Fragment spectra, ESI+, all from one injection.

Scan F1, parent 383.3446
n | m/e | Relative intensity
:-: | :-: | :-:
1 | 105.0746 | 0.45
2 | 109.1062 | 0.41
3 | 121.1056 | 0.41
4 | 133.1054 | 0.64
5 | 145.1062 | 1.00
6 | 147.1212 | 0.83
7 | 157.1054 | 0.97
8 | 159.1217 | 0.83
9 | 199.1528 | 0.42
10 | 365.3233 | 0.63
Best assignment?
Tentative composition C26H43N2+. This spectrum alone may not be enough to confirm it. Some main peaks are unassigned, so the spectrum may be mixed. Eluted at 406 s.

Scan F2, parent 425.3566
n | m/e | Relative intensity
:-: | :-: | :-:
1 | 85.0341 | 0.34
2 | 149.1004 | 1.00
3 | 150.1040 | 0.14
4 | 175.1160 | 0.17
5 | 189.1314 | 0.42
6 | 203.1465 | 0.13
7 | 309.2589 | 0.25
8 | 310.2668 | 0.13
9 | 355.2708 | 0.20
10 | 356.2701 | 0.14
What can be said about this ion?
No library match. No formula scored well. Eluted at 407 s.

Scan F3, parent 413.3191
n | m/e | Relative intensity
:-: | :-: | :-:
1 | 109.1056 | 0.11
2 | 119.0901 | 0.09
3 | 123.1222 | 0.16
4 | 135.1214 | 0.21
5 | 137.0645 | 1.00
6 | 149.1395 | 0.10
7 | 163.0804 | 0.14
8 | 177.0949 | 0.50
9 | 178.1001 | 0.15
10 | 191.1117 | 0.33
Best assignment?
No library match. No formula scored well. Fragments with one fitting formula: 149.1395 C5H17N4O+. Eluted at 421 s.

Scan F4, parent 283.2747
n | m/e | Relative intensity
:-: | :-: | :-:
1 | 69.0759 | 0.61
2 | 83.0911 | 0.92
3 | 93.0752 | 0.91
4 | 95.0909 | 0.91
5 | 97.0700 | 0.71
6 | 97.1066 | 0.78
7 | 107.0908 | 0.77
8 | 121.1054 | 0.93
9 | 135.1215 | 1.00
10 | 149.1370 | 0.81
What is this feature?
Tentative composition C17H35N2O+. This spectrum alone may not be enough to confirm it. Some main peaks are unassigned, so the spectrum may be mixed. Eluted at 439 s.

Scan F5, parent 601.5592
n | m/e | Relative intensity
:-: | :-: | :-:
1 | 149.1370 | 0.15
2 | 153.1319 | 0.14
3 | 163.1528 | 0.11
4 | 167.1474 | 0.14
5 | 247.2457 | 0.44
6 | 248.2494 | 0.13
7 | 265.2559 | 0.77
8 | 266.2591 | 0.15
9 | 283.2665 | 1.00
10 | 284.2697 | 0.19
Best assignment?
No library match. Ranked ion formulas (unconfirmed): C40H73O3+, score 0.29. Eluted at 440 s.

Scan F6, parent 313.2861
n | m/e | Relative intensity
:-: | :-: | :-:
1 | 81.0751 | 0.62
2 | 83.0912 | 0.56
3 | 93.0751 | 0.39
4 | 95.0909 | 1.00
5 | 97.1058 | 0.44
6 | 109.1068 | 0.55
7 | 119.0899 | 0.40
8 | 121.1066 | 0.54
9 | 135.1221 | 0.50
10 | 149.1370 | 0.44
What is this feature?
Tentative composition C18H37N2O2+. A better scan would help confirm this. Some main peaks are unassigned, so the spectrum may be mixed. Eluted at 467 s.

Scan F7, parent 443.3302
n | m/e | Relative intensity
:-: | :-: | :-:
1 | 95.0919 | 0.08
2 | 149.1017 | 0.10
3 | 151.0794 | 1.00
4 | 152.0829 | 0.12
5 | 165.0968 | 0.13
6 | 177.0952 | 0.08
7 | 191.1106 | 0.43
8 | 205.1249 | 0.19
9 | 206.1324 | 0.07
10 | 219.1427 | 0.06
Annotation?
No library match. Ranked ion formulas (unconfirmed): C24H47N2O3S+, score 0.12. Eluted at 477 s.

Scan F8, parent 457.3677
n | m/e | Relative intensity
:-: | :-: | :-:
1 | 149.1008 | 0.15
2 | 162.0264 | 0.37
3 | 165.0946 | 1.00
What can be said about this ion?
Tentative composition C30H49O3+. A better scan would help confirm this. Eluted at 487 s.

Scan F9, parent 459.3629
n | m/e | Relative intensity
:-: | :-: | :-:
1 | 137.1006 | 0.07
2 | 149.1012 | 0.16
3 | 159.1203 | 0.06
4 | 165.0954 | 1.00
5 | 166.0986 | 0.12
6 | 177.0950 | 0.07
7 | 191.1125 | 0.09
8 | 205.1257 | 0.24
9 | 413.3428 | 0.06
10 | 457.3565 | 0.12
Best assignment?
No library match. Ranked ion formulas (unconfirmed): C25H51N2O3S+, score 0.15. Eluted at 490 s.

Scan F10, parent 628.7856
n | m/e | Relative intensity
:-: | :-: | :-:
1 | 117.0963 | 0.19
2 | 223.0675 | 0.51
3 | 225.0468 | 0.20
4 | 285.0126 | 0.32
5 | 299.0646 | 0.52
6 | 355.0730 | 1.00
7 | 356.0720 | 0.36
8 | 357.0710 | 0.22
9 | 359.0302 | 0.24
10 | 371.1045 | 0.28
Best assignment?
Likely siloxane background ion. Confidence 0.95. Eluted at 544 s.

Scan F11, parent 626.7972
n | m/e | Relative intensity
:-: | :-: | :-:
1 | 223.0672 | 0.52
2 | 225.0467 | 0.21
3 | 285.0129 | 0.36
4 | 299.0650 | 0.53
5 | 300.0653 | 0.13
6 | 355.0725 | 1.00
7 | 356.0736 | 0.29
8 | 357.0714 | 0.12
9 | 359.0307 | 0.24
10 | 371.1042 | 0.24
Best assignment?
Likely siloxane background ion. Confidence 0.95. Eluted at 544 s.

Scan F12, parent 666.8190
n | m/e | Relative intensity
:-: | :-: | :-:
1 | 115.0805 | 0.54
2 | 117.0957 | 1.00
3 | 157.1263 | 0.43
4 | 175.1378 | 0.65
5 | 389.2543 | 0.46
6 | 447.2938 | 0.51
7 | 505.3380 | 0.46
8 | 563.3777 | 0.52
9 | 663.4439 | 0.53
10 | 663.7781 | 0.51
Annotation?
Likely inorganic or metal-containing ion. A better scan would help confirm this. Confidence 0.67. Eluted at 603 s.

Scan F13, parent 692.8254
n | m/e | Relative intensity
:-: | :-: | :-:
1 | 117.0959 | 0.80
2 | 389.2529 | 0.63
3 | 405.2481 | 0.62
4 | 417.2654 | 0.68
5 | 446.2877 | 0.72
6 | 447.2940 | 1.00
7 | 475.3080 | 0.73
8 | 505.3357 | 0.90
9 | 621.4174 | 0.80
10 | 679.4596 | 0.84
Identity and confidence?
Likely inorganic or metal-containing ion. A better scan would help confirm this. Confidence 0.77. Eluted at 634 s.

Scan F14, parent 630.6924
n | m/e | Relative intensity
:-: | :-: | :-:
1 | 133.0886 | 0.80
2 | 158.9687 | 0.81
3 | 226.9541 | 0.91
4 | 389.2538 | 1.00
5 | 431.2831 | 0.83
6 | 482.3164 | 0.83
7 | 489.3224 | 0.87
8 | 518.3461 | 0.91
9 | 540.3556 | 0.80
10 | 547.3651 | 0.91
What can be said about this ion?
Likely inorganic or metal-containing ion. A better scan would help confirm this. Confidence 0.75. Eluted at 695 s.

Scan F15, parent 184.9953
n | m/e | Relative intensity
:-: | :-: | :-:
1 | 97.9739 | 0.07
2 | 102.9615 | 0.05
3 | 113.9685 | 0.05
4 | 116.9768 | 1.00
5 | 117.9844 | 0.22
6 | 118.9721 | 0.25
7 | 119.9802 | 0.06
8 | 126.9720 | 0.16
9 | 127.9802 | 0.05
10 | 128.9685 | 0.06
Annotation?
Likely inorganic or metal-containing ion. Confidence 0.80. Eluted at 744 s.

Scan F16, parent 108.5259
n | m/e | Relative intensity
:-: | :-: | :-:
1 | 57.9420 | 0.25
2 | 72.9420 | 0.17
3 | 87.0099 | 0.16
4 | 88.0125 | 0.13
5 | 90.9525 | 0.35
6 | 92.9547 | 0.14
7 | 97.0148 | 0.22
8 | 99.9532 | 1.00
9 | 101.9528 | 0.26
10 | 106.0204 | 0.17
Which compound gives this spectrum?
Likely inorganic or metal-containing ion. Confidence 0.80. Eluted at 744 s.

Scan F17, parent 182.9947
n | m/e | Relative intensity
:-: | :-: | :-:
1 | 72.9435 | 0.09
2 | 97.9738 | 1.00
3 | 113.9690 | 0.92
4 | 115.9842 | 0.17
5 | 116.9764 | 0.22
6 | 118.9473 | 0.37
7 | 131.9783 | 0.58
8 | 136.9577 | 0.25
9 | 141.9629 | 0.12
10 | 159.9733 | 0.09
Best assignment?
Likely inorganic or metal-containing ion. Confidence 0.80. Eluted at 751 s.

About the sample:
Species: Mus musculus
Mass spectrometer: impact
Health: healthy
Time: day 49 post-infection
Method: LC-MS C18 positive ESI, maXis Impact
Extract: 50% methanol
Material: feces
Treatment: uninfected control
Infection phase: post
Latitude and longitude as deposited: 32.84 N, 117.26 W
